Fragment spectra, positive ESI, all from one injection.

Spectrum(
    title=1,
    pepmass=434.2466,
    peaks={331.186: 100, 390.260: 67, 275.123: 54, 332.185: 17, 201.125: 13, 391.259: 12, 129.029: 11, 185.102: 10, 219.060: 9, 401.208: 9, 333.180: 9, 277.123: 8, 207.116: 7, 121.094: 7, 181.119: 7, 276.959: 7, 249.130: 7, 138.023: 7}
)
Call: Losses from the precursor: CO2 to 390.260. No formula scored well. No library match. Observed at 4.4 min.

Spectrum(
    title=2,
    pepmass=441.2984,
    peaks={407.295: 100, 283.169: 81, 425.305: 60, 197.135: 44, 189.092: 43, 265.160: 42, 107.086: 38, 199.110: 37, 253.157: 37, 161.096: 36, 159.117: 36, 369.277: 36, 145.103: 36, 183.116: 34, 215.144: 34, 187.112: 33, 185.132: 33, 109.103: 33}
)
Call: Fragment formulas: 283.169 C19H23O2+, 265.160 C19H21O+, 189.092 C12H13O2+, 161.096 C11H13O+, 159.117 C12H15+, 107.086 C8H11+. Tentative composition C28H41O4+. Observed at 6.8 min.

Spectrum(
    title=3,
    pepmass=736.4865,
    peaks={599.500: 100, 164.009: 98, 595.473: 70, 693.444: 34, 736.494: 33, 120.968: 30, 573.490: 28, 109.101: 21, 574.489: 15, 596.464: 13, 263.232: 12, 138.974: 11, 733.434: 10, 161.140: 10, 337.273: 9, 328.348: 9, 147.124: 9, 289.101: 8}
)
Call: Losses from the precursor: C2H8NO4P to 595.473. Fragment formulas: 599.500 C37H68NaO4+, 164.009 C2H8NNaO4P+, 109.101 C8H13+. C39H72NNaO8P+; most likely C39H72NO8P as [M+Na]+. No structure assigned. Likely class: Glycerophospholipids. Observed at 10.8 min.

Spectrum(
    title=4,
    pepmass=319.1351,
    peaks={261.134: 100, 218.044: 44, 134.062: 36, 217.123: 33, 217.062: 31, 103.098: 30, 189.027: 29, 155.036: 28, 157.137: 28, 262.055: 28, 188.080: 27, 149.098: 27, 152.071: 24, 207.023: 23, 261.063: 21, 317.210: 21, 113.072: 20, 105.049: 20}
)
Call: Low-mass fragments fit 113.072 C5H9N2O+, 103.098 C3H11N4+. No formula scored well. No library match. Observed at 1.3 min.

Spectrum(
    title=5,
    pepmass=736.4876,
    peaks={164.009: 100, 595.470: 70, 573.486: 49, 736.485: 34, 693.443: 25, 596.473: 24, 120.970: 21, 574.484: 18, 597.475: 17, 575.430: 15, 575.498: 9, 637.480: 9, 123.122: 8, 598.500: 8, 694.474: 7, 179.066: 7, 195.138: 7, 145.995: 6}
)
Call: Losses from the precursor: C2H8NO4P to 595.470. Fragments: 573.486 C35H66NaO4+, 164.009 C2H8NNaO4P+. C39H72NNaO8P+; most likely C39H72NO8P as [M+Na]+. No structure assigned. Likely class: Glycerophospholipids. Observed at 9.5 min.

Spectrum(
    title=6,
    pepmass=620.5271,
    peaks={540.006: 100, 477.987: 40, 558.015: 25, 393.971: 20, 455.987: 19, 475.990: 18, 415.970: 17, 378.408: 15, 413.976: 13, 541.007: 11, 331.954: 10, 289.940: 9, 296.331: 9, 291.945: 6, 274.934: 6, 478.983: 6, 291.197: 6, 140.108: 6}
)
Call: Main product ions: 296.331 C20H42N+, 291.197 C18H27O3+. Tentative composition C38H70NO5+. Some main peaks are unassigned, so the spectrum may be mixed. Observed at 9.6 min.

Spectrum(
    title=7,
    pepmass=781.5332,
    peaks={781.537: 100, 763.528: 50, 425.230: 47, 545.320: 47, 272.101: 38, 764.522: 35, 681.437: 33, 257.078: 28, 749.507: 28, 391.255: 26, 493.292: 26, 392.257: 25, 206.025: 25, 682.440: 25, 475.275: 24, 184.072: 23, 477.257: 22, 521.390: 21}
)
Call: Losses from the precursor: H2O to 763.528, CH4O to 749.507. No formula scored well. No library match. Observed at 9.9 min.

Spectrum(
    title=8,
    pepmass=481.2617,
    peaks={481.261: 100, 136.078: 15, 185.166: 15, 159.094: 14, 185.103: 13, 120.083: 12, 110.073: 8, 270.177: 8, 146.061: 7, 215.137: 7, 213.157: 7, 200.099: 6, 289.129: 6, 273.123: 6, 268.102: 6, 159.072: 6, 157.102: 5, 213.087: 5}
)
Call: Low-mass fragments fit 157.102 C12H13+. No formula scored well. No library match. Observed at 3.0 min.

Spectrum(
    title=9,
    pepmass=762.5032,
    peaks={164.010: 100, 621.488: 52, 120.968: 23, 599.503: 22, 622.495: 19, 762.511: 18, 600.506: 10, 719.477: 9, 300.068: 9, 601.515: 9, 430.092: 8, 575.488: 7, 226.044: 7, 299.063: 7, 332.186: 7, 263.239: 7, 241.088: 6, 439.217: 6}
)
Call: Losses from the precursor: C2H8NO4P to 621.488. Fragments: 263.239 C18H31O+, 120.968 C2H2O4P+. C41H74NNaO8P+; most likely C41H74NO8P as [M+Na]+. No structure assigned. Likely class: Glycerophospholipids. Observed at 11.6 min.

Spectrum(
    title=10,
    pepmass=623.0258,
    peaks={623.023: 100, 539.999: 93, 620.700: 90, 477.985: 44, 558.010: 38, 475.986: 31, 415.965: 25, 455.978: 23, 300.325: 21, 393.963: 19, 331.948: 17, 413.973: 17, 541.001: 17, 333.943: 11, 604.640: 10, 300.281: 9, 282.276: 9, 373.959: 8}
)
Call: Reads as inorganic or metal-containing ion. Observed at 9.9 min.

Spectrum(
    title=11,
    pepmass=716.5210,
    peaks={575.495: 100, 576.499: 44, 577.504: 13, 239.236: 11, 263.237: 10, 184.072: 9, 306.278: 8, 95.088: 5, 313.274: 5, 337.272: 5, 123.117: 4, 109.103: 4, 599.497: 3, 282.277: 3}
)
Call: The ion is C39H75NO8P+. Likely class: Glycerophospholipids. A better scan would help confirm this. Observed at 7.8 min.

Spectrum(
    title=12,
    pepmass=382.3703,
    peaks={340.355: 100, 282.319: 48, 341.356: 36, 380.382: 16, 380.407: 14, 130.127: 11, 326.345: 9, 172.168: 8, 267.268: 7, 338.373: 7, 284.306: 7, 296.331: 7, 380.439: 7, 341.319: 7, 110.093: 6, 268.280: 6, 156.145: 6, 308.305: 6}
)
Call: Tentative composition C24H48NO2+. A better scan would help confirm this. Observed at 9.3 min.

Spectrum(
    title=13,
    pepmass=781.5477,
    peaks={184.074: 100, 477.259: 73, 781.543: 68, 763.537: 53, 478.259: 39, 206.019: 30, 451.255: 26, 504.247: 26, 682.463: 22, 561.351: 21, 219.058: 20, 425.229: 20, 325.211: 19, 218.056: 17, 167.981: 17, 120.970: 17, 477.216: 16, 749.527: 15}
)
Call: Losses from the precursor: H2O to 763.537, CH4O to 749.527. No formula scored well. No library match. Observed at 9.9 min.

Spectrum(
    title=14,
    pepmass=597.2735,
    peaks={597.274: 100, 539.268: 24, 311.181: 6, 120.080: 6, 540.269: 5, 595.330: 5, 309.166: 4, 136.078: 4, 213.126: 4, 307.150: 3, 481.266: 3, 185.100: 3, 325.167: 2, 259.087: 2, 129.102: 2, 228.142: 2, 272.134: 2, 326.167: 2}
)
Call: Low-mass fragments fit 120.080 C8H10N+. No formula scored well. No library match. Observed at 3.2 min.

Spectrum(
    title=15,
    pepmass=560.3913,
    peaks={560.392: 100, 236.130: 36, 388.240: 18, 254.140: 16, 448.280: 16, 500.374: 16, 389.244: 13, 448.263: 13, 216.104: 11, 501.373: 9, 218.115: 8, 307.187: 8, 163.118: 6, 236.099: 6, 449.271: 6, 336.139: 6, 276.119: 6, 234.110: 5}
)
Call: Losses from the precursor: C2H4O2 to 500.374. Tentative composition C31H55NNaO6+. A better scan would help confirm this. Observed at 8.4 min.

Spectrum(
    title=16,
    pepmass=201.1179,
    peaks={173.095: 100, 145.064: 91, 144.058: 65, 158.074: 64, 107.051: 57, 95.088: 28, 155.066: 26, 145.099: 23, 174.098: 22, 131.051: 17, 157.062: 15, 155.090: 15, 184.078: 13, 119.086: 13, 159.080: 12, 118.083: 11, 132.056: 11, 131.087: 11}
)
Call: No formula scored well. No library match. Observed at 3.7 min.

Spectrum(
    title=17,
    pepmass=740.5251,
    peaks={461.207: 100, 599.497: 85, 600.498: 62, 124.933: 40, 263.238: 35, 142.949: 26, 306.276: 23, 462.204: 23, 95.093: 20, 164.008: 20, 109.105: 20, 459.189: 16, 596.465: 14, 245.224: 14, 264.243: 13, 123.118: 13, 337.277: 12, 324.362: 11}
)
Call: Tentative composition C41H75NO8P+. Observed at 11.4 min.

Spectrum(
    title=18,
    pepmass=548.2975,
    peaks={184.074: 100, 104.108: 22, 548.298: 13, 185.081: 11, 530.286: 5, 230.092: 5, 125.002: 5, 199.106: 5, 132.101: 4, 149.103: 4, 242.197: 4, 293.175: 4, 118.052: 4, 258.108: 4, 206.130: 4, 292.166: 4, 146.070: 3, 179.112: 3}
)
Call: Assigned ions: 185.081 C9H13O4+, 184.074 C5H15NO4P+, 104.108 C5H14NO+. Tentative composition C26H47NO9P+. Likely class: Glycerophospholipids. Observed at 4.5 min.

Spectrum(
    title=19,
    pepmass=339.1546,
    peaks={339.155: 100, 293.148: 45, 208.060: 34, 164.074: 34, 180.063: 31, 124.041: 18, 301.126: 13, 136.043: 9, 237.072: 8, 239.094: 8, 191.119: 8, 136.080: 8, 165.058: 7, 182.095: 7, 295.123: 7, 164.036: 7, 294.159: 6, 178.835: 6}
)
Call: Fragment formulas: 208.060 C10H10NO4+, 191.119 C11H15N2O+, 164.036 C8H6NO3+. C16H23N2O6+; most likely C16H22N2O6 as [M+H]+. No structure assigned. Observed at 2.1 min.

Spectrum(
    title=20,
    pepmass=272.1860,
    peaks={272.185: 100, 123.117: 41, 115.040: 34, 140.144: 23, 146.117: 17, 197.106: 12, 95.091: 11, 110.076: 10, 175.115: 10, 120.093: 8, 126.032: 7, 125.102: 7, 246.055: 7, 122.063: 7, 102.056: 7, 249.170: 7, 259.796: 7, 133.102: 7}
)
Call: Losses from the precursor: C5H8O4 to 140.144. Tentative formulas, best first: C14H26NO4+, score 0.51. Top candidate: [M+H]+ of C14H25NO4. Under C14H26NO4+: main product ions: 146.117 C7H16NO2+, 140.144 C9H18N+, 133.102 C10H13+, 123.117 C9H15+, 115.040 C5H7O3+, 102.056 C4H8NO2+. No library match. Observed at 2.5 min.

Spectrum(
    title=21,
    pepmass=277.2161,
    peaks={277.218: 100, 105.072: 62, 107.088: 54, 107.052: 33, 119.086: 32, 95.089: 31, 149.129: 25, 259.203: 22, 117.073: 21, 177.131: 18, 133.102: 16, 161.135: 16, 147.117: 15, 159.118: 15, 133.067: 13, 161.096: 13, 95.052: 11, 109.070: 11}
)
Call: Fragments: 159.118 C12H15+, 147.117 C11H15+, 133.102 C10H13+, 119.086 C9H11+. The ion is C18H29O2+. Some main peaks are unassigned, so the spectrum may be mixed. Observed at 5.3 min.

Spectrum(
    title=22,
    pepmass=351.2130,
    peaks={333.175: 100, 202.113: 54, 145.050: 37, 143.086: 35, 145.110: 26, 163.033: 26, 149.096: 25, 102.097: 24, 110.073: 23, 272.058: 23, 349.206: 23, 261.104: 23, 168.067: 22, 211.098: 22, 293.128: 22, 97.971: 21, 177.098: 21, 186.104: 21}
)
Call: Tentative composition C18H32NaO5+. A better scan would help confirm this. Observed at 5.3 min.

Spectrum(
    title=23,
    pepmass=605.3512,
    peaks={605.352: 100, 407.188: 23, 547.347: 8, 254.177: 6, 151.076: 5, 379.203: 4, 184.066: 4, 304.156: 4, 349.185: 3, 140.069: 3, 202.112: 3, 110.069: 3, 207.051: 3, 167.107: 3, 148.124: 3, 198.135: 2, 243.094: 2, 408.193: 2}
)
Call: No formula scored well. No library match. Observed at 5.0 min.

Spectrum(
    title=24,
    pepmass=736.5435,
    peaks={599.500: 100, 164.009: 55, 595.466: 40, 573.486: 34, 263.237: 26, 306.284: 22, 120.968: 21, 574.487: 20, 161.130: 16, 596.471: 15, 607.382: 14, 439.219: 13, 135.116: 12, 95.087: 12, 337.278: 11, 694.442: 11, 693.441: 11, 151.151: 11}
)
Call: No formula scored well. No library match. Observed at 10.3 min.

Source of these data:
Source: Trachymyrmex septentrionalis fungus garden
MS platform: maXis
Material: fungus garden
Method: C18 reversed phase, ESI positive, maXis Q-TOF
Extract: dichloromethane:methanol 2:1
Title: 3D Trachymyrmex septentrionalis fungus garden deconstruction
